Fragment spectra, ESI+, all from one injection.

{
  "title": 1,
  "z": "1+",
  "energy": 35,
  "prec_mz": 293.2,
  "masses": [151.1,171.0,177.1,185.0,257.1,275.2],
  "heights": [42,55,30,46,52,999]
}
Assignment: Tentative composition C18H29O3+. This spectrum alone may not be enough to confirm it. It comes off at 87.7 min.

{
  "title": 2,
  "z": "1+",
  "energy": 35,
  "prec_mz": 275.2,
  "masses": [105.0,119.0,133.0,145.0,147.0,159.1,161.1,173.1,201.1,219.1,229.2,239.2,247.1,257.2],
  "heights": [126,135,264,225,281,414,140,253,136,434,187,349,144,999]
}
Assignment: Tentative composition C18H27O2+. This spectrum alone may not be enough to confirm it. It comes off at 86.7 min.

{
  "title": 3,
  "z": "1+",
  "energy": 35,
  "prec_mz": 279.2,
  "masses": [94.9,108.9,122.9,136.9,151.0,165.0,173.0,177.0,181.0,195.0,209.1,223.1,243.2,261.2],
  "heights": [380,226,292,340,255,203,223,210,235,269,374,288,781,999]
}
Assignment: Tentative composition C18H31O2+. This spectrum alone may not be enough to confirm it. It comes off at 87.6 min.

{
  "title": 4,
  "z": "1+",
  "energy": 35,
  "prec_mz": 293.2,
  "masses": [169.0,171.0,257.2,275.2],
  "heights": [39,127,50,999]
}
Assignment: Tentative composition C18H29O3+. This spectrum alone may not be enough to confirm it. It comes off at 87.2 min.

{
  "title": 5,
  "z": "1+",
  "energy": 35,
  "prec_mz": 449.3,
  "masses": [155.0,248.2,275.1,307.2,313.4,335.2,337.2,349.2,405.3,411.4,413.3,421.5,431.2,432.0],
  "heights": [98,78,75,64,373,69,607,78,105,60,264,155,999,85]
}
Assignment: Tentative composition C22H42O7P+. This spectrum alone may not be enough to confirm it. It comes off at 86.9 min.

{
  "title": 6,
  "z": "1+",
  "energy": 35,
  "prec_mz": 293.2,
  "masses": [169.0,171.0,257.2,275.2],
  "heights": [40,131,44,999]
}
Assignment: Tentative composition C18H29O3+. This spectrum alone may not be enough to confirm it. It comes off at 87.3 min.

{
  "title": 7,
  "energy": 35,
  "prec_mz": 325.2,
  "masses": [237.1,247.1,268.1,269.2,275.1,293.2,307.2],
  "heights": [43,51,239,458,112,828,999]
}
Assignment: Tentative composition C19H33O4+. This spectrum alone may not be enough to confirm it. It comes off at 86.8 min.

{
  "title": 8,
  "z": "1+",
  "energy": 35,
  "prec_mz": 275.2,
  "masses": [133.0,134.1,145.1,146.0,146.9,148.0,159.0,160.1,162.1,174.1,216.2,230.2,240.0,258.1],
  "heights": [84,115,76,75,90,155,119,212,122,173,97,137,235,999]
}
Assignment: Tentative composition C18H27O2+. This spectrum alone may not be enough to confirm it. It comes off at 86.9 min.

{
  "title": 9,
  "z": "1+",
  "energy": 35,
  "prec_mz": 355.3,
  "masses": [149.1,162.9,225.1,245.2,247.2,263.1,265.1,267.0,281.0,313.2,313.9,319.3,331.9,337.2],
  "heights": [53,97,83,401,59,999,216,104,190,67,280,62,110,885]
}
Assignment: Tentative composition C21H39O4+. This spectrum alone may not be enough to confirm it. It comes off at 87.1 min.

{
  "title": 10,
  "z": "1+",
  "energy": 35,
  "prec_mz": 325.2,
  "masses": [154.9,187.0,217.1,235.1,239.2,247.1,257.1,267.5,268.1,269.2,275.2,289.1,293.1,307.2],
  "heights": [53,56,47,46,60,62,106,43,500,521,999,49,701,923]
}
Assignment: Tentative composition C19H33O4+. This spectrum alone may not be enough to confirm it. It comes off at 87.5 min.

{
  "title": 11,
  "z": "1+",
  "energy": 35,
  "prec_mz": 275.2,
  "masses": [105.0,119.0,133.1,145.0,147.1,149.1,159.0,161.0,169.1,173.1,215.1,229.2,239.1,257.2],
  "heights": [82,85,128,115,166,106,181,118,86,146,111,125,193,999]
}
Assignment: Tentative composition C18H27O2+. This spectrum alone may not be enough to confirm it. It comes off at 87.2 min.

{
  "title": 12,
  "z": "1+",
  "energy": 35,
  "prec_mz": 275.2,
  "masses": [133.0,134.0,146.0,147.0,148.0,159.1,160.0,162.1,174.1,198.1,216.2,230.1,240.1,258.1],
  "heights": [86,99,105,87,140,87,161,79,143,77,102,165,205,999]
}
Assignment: Tentative composition C18H27O2+. This spectrum alone may not be enough to confirm it. It comes off at 86.9 min.

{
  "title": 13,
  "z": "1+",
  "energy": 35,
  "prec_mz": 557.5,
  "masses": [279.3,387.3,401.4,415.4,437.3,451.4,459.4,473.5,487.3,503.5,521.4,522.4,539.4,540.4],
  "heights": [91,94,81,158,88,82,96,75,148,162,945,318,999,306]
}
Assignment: Tentative composition C36H61O4+. This spectrum alone may not be enough to confirm it. It comes off at 87.8 min.

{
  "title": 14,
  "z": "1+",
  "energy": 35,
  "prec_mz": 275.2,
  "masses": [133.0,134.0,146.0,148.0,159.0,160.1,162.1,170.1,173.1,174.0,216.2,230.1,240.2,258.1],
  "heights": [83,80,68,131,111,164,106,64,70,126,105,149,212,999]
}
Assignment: Tentative composition C18H27O2+. This spectrum alone may not be enough to confirm it. It comes off at 87.0 min.

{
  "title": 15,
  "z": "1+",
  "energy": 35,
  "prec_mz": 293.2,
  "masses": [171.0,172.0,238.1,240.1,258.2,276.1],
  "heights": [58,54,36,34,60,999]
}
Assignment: Tentative composition C18H29O3+. This spectrum alone may not be enough to confirm it. It comes off at 86.8 min.

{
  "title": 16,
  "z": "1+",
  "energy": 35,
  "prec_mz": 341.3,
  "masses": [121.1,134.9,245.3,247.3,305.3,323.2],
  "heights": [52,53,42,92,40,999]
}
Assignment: Tentative composition C23H33O2+. This spectrum alone may not be enough to confirm it. It comes off at 86.9 min.

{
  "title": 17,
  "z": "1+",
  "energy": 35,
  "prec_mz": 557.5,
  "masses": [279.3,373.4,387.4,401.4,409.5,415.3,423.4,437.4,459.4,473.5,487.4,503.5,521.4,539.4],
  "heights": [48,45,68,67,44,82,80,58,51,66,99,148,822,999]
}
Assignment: Tentative composition C36H61O4+. This spectrum alone may not be enough to confirm it. It comes off at 87.9 min.

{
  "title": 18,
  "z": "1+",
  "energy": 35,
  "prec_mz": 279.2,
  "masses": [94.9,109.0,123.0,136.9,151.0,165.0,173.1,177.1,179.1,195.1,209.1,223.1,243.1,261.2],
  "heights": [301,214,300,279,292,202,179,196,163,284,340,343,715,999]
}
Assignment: Tentative composition C18H31O2+. This spectrum alone may not be enough to confirm it. It comes off at 87.7 min.

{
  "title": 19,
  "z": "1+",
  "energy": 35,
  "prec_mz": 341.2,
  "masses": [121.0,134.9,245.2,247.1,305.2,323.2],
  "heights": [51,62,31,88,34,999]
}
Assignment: Tentative composition C23H33O2+. This spectrum alone may not be enough to confirm it. It comes off at 86.9 min.

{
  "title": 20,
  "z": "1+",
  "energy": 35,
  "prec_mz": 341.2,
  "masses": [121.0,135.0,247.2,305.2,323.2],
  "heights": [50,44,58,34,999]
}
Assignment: Tentative composition C23H33O2+. This spectrum alone may not be enough to confirm it. It comes off at 87.0 min.

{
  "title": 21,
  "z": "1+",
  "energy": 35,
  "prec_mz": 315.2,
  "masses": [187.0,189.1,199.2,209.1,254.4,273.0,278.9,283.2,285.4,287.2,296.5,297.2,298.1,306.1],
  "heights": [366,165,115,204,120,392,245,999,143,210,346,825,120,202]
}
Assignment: Tentative composition C20H27O3+. This spectrum alone may not be enough to confirm it. It comes off at 87.0 min.

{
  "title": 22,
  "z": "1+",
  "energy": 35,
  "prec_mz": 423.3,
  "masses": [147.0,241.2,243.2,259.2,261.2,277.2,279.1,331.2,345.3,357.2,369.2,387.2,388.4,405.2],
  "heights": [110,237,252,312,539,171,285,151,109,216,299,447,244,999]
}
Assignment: Tentative composition C24H39O6+. This spectrum alone may not be enough to confirm it. It comes off at 86.8 min.

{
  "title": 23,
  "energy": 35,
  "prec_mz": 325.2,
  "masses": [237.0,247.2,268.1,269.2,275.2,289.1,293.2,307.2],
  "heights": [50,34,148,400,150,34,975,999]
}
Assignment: Tentative composition C19H33O4+. This spectrum alone may not be enough to confirm it. It comes off at 86.7 min.

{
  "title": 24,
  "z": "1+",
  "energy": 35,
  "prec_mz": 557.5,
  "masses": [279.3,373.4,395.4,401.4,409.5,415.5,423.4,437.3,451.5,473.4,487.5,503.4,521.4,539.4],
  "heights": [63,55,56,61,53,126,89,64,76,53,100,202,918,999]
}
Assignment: Tentative composition C36H61O4+. This spectrum alone may not be enough to confirm it. It comes off at 87.8 min.

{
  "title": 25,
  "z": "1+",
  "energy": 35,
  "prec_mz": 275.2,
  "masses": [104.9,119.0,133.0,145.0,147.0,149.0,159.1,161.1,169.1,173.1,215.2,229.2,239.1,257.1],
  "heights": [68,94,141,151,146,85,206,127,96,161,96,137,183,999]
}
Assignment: Tentative composition C18H27O2+. This spectrum alone may not be enough to confirm it. It comes off at 87.2 min.

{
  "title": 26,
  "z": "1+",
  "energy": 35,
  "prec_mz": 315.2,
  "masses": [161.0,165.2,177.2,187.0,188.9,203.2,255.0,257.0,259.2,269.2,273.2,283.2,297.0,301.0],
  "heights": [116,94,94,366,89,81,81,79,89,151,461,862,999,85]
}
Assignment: Tentative composition C20H27O3+. This spectrum alone may not be enough to confirm it. It comes off at 87.1 min.

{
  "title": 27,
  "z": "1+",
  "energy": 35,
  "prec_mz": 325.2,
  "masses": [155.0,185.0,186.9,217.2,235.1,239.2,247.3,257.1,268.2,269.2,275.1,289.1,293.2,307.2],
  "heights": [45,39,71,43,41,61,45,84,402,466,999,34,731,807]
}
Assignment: Tentative composition C19H33O4+. This spectrum alone may not be enough to confirm it. It comes off at 87.4 min.

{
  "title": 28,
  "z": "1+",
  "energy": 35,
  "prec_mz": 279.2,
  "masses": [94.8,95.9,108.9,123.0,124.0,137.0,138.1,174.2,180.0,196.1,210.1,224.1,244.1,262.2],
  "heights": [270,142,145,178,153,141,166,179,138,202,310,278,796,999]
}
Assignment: Tentative composition C18H31O2+. This spectrum alone may not be enough to confirm it. It comes off at 87.8 min.

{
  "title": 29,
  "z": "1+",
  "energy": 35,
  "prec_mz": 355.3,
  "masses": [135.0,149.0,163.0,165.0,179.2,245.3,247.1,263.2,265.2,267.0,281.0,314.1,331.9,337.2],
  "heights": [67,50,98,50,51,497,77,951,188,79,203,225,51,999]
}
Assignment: Tentative composition C21H39O4+. This spectrum alone may not be enough to confirm it. It comes off at 87.1 min.

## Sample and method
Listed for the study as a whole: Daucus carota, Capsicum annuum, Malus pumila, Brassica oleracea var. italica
Mass spectrometer: LTQ-FT (Thermo Fisher Scientific)
Run details: isolate: KDRI2022_SE62_KP006; organism: Solanum melongena; tissue: fruit
Project: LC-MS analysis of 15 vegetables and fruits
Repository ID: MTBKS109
